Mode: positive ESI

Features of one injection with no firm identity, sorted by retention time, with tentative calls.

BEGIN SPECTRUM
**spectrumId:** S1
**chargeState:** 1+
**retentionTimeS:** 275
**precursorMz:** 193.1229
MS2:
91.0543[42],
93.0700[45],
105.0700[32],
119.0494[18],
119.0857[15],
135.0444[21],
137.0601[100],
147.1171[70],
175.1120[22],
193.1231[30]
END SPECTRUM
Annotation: [M+H]+ of C12H16O2; best candidate, uncertain: Senkyunolide A, CCCCC1OC(=O)C2=C1CCC=C2. Confidence 0.56.
Chance of each structure for C12H16O2 [M+H]+: 0.56 Senkyunolide A, CCCCC1OC(=O)C2=C1CCC=C2; 0.44 none of these
Assigned peaks: 91.0543 C7H7+; 93.0700 C7H9+; 105.0700 C8H9+ loss of C4H8O2; 119.0494 C8H7O+ loss of C4H10O; 119.0857 C9H11+ loss of C3H6O2; 135.0444 C8H7O2+ loss of C4H10; 137.0601 C8H9O2+ loss of C4H8; 147.1171 C11H15+ loss of CH2O2; 175.1120 C12H15O+ loss of H2O; 193.1231 precursor

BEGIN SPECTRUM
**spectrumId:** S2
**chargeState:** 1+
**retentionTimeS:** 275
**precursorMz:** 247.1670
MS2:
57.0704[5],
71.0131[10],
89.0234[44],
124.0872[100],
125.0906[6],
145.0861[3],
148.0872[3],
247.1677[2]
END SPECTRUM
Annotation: Ion formula C14H24NaO2+; adduct and structure open. This ion alone may not settle the call.

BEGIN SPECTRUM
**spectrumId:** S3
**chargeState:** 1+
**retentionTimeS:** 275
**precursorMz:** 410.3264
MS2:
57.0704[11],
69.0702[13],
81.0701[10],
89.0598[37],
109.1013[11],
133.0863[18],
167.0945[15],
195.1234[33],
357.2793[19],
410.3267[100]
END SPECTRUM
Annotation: Tentative composition C24H44NO4+. Confidence 0.88.
Assigned peaks: 57.0704 C4H9+; 69.0702 C5H9+; 81.0701 C6H9+; 109.1013 C8H13+; 167.0945 C9H13NO2+•; 357.2793 C24H37O2+ loss of 2 H2O + NH3; 410.3267 precursor

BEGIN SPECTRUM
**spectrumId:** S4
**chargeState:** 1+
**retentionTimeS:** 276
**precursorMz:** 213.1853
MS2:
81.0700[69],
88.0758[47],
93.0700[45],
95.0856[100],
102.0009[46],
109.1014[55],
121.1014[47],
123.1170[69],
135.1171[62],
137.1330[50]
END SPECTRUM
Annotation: C13H25O2+; most likely C13H24O2 as [M+H]+. No structure assigned. Confidence 0.87.
Assigned peaks: 81.0700 C6H9+; 93.0700 C7H9+; 95.0856 C7H11+; 109.1014 C8H13+; 123.1170 C9H15+ loss of C4H10O2; 135.1171 C10H15+ loss of C3H10O2; 137.1330 C10H17+ loss of C3H8O2

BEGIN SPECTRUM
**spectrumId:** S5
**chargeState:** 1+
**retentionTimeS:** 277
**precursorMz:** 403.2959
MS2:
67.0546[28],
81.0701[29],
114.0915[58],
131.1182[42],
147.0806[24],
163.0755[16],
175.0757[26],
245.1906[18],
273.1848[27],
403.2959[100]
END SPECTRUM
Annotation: Tentative composition C24H39N2O3+. Confidence 0.52.
Assigned peaks: 67.0546 C5H7+; 81.0701 C6H9+; 114.0915 C6H12NO+; 131.1182 C6H15N2O+; 147.0806 C10H11O+; 163.0755 C10H11O2+; 175.0757 C11H11O2+; 245.1906 C17H25O+; 273.1848 C18H25O2+; 403.2959 precursor

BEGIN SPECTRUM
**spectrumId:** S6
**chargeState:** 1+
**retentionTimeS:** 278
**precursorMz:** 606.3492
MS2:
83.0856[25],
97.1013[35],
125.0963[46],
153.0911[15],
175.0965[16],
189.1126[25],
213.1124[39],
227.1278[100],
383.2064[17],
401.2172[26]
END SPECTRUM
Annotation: Tentative composition C29H52NO12+.
Assigned peaks: 83.0856 C6H11+; 97.1013 C7H13+; 125.0963 C8H13O+; 153.0911 C9H13O2+; 175.0965 C8H15O4+; 189.1126 C9H17O4+; 213.1124 C11H17O4+; 227.1278 C12H19O4+; 383.2064 C20H31O7+; 401.2172 C20H33O8+

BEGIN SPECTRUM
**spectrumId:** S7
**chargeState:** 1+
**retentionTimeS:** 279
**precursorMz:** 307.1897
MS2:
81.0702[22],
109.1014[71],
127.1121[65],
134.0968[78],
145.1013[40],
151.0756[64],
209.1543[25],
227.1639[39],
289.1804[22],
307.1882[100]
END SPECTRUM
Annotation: Precursor loses H2O to 289.1804. By mass alone: 151.0756 C9H11O2+, 145.1013 C11H13+, 134.0968 C9H12N+, 127.1121 C8H15O+, 109.1014 C8H13+, 81.0702 C6H9+.

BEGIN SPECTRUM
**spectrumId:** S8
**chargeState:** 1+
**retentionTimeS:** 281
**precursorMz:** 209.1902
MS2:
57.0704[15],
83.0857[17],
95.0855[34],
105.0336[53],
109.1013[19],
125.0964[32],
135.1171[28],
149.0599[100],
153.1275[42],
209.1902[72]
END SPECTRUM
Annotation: Precursor loses C4H8 to 153.1275. By mass alone: 153.1275 C10H17O+, 135.1171 C10H15+, 125.0964 C8H13O+, 109.1013 C8H13+, 95.0855 C7H11+, 83.0857 C6H11+, 57.0704 C4H9+.

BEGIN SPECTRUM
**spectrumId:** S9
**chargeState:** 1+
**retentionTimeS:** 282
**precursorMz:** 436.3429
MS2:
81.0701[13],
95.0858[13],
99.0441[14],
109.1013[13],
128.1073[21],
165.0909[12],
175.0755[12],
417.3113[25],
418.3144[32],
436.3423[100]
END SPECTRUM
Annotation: Tentative composition C26H46NO4+. This scan alone may not settle the call. Confidence 0.89.
Assigned peaks: 81.0701 C6H9+; 95.0858 C7H11+; 99.0441 C5H7O2+; 109.1013 C8H13+; 165.0909 C10H13O2+; 175.0755 C11H11O2+; 436.3423 precursor

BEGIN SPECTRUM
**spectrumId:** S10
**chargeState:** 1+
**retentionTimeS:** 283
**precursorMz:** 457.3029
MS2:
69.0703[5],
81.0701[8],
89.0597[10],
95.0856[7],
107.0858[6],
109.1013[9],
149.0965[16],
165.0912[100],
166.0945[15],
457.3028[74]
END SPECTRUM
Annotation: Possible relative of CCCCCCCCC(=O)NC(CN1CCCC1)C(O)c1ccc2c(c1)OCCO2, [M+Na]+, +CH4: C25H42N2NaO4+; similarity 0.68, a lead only. Ranked ion formulas (unconfirmed): C22H41N4O6+ (93% of fragment height). By mass alone: 149.0965 C10H13O+, 109.1013 C8H13+, 107.0858 C8H11+, 95.0856 C7H11+, 89.0597 C4H9O2+, 81.0701 C6H9+, 69.0703 C5H9+.

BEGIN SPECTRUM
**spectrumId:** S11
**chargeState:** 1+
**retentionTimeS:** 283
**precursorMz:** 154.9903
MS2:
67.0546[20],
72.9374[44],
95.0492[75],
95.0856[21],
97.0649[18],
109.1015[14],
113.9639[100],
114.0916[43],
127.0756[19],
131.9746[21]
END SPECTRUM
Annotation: Likely iron adduct ion: FeC4H7N2O+. Confidence 0.96.

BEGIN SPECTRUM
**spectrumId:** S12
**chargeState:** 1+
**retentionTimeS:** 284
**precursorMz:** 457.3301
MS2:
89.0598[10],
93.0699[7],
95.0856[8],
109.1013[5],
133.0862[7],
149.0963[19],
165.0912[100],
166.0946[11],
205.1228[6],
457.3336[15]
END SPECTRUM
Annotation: Tentative composition C27H46NaO4+. Confidence 0.71.
Chance of each structure for C27H46O4 [M+Na]+: 0.14 Cc1c(C)c2c(c(C)c1O)CCC(C)(CCCC(C)CCCC(C)(O)CCC(C)O)O2 (in silico); 0.07 Cc1cc(O)cc2c1OC(C)(CCCC(C)CCCC(C)CCCC(CO)CO)CC2; 0.79 none of these
Assigned peaks: 93.0699 C7H9+; 95.0856 C7H11+; 109.1013 C8H13+; 149.0963 C10H13O+; 165.0912 C10H13O2+; 205.1228 C13H17O2+; 457.3336 precursor

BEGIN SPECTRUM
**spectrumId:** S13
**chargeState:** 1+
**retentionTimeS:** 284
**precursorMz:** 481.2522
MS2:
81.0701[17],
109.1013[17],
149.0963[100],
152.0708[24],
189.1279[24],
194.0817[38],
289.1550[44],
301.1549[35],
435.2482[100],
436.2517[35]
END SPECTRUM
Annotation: Ranked ion formulas (unconfirmed): C28H37N2O3S+ (83% of fragment height). The first would be C28H36N2O3S as [M+H]+. Under C28H37N2O3S+: fragments: 435.2482 C27H35N2OS+, 301.1549 C17H21N2O3+, 289.1550 C16H21N2O3+, 194.0817 C10H12NO3+, 189.1279 C13H17O+, 152.0708 C8H10NO2+, 149.0963 C10H13O+, 109.1013 C8H13+, 81.0701 C6H9+. Precursor loses CH2O2 to 435.2482.

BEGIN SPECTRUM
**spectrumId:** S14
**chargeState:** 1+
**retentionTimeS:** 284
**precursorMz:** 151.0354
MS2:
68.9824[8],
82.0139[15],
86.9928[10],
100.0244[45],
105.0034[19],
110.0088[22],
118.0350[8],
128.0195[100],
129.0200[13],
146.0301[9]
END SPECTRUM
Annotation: Likely magnesium adduct ion: MgC5H7N2O2+. Confidence 0.79.

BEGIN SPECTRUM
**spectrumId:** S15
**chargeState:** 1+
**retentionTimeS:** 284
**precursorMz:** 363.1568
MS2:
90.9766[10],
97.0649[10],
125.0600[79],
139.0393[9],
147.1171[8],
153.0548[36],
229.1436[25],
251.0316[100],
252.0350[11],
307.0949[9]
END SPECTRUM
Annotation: C16H28O7P+; most likely C16H27O7P as [M+H]+. No structure assigned. This scan alone may not settle the call. Confidence 0.71.
Assigned peaks: 97.0649 C6H9O+; 125.0600 C7H9O2+; 139.0393 C7H7O3+; 147.1171 C11H15+; 153.0548 C8H9O3+; 229.1436 C12H21O4+; 251.0316 C8H12O7P+; 307.0949 C12H20O7P+ loss of C4H8
